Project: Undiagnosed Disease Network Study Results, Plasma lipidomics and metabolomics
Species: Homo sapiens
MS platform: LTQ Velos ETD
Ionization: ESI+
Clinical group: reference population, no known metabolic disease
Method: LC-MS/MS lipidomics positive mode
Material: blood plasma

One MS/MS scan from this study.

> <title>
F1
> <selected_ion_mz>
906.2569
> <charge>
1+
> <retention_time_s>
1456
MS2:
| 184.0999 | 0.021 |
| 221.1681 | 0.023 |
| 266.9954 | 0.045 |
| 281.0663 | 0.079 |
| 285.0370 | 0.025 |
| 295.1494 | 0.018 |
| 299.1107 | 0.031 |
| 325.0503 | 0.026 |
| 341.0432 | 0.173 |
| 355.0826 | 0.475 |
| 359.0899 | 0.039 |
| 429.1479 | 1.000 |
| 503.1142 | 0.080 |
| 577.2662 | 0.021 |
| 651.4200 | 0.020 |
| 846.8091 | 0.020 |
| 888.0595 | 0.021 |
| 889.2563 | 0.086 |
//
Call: Reads as siloxane background ion. This scan alone may not settle the call. Estimated probability 0.93.
